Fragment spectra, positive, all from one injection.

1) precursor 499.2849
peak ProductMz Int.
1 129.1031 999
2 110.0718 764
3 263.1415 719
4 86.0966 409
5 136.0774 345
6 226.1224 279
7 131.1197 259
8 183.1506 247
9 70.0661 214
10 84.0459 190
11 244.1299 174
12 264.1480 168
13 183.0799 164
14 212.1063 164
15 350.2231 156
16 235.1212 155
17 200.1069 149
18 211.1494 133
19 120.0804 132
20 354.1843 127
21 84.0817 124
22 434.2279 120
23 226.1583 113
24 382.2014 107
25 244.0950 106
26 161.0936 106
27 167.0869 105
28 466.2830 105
Not annotated. tR 3.0 min.

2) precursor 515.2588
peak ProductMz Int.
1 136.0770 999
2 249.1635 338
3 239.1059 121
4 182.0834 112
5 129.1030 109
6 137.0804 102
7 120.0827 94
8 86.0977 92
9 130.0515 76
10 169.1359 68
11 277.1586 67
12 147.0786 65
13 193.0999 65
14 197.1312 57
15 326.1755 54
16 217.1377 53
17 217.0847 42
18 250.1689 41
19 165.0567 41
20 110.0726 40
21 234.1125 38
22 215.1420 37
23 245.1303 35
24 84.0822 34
Ion formula probably C28H36N4NaO4+. Another ion of the same compound would help confirm this. tR 3.1 min.

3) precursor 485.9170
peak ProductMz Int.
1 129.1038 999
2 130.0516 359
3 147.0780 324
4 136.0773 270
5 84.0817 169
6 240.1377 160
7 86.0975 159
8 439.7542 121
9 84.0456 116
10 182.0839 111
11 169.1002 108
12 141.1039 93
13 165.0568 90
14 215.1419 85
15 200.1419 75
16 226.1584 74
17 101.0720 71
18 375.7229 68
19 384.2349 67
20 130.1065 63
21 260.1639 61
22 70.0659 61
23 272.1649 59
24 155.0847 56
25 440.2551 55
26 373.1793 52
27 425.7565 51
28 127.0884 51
Low-mass fragments fit 169.1002 C13H13+, 155.0847 C12H11+. tR 3.1 min.

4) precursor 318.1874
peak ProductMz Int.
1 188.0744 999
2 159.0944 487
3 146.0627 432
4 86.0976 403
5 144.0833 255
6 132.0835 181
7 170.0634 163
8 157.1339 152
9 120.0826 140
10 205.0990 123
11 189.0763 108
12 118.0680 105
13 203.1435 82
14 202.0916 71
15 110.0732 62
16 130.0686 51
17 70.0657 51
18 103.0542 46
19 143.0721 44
Ion formula probably C15H28NO6+. The call may need more than this one scan. Some main peaks are unassigned, so the spectrum may be mixed. tR 3.2 min.

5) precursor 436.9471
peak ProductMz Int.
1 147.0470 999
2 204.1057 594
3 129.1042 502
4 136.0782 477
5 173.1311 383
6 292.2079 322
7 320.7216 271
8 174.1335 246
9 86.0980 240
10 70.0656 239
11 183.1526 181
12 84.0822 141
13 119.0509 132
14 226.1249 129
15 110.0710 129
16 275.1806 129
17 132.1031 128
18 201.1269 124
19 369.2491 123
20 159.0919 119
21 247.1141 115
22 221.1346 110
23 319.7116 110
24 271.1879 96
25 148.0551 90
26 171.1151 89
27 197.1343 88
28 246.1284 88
Low-mass fragments fit 173.1311 C13H17+, 171.1151 C13H15+. tR 3.3 min.

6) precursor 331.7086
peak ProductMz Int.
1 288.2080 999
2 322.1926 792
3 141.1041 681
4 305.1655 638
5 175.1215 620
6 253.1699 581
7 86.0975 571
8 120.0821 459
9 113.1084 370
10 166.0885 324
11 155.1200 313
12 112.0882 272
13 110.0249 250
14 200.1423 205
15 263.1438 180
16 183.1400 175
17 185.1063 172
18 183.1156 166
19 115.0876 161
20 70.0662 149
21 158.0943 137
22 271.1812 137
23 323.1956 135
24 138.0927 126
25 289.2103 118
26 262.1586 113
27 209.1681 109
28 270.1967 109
No confident match or formula. tR 3.5 min.

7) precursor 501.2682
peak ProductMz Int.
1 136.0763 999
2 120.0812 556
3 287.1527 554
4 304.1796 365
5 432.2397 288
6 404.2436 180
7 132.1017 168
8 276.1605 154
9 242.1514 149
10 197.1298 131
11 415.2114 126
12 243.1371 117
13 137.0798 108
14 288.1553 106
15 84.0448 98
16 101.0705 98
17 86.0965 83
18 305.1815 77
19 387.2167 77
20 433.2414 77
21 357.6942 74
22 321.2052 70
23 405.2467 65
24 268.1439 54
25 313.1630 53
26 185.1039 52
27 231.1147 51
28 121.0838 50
Low-mass fragments fit 101.0705 C4H9N2O+, 86.0965 C5H12N+. tR 3.5 min.

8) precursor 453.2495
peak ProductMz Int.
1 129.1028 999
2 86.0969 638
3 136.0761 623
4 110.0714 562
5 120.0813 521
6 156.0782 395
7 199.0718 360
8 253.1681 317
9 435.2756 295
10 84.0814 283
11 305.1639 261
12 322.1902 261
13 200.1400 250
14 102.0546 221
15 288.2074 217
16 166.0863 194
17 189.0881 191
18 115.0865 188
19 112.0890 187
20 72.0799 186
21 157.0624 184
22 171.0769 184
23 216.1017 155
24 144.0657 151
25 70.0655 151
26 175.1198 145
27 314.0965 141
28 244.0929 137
Low-mass fragments fit 102.0546 C4H8NO2+, 72.0799 C4H10N+. tR 3.6 min.

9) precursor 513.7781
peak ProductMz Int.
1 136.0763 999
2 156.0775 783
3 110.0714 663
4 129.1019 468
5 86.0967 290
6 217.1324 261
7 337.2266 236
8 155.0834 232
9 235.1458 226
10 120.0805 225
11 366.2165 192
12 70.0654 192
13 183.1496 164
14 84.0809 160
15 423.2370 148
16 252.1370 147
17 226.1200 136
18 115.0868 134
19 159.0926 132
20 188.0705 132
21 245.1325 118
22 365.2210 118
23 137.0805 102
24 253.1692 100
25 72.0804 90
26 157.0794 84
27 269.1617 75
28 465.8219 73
Low-mass fragments fit 155.0834 C12H11+, 72.0804 C4H10N+. tR 3.6 min.

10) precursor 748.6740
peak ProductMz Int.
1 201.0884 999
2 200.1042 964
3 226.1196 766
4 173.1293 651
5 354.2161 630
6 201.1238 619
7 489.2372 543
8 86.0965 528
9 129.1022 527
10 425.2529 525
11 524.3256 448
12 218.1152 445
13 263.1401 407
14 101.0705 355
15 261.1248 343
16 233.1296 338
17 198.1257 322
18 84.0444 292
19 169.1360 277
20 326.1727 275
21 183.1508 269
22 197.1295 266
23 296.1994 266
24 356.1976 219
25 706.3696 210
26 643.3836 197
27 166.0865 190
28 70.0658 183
Low-mass fragments fit 101.0705 C4H9N2O+, 84.0444 C4H6NO+. Commonly read as 84.0444 (glutamate or glutamine fragment), though other structures fit. tR 3.6 min.

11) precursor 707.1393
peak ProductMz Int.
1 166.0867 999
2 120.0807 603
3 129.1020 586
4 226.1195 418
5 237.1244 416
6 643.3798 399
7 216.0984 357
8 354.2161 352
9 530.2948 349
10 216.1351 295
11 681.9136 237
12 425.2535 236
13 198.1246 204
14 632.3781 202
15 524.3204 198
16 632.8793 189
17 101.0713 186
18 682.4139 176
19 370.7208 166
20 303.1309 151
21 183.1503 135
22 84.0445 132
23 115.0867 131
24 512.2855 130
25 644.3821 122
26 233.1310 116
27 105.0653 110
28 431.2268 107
Low-mass fragments fit 84.0445 C4H6NO+. tR 3.6 min.

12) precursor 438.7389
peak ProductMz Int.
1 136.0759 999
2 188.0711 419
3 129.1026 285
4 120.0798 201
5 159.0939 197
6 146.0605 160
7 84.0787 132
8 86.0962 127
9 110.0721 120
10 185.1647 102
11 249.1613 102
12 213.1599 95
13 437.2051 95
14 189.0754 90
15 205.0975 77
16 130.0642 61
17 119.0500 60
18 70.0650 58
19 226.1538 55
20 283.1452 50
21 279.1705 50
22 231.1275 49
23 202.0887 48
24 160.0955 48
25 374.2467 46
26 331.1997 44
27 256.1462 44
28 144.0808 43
Low-mass fragments fit 130.0642 C9H8N+, 86.0962 C5H12N+, 70.0650 C4H8N+. tR 3.6 min.

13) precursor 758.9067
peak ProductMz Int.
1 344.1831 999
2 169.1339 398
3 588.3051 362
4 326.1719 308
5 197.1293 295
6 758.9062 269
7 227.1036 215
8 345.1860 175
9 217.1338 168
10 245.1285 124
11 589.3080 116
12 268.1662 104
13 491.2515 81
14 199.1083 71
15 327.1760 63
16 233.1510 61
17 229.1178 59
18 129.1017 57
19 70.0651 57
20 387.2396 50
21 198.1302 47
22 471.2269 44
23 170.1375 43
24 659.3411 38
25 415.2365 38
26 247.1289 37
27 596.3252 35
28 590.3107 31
Low-mass fragments fit 70.0651 C4H8N+. tR 3.6 min.

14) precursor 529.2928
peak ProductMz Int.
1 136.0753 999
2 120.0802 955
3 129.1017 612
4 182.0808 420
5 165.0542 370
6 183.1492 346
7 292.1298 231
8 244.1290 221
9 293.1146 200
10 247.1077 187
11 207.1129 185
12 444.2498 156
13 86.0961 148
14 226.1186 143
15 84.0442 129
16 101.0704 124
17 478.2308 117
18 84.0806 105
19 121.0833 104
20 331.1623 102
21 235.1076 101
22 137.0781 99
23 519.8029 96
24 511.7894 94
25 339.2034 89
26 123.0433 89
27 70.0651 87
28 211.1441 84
Low-mass fragments fit 136.0753 C8H10NO+, 123.0433 C7H7O2+, 101.0704 C4H9N2O+, 86.0961 C5H12N+, 84.0806 C5H10N+, 84.0442 C4H6NO+, 70.0651 C4H8N+. Commonly read as 136.0753 (tyrosine immonium), though other structures fit. tR 3.7 min.

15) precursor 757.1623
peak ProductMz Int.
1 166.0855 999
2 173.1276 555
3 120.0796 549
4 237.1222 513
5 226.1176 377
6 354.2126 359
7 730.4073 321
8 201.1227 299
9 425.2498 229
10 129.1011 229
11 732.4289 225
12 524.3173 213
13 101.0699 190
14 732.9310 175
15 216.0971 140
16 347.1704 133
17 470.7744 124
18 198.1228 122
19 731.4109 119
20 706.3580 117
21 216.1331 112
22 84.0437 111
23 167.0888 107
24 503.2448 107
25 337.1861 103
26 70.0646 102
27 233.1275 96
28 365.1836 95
Low-mass fragments fit 166.0855 C9H12NO2+, 101.0699 C4H9N2O+, 84.0437 C4H6NO+, 70.0646 C4H8N+. tR 3.7 min.

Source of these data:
Species: Mus musculus
Acquired on: impact
Study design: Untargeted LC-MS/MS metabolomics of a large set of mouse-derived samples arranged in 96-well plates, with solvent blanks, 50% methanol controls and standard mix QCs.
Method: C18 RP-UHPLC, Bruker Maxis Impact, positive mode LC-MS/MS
Keywords: GNPS, Metabolomics, mus musculus
MassIVE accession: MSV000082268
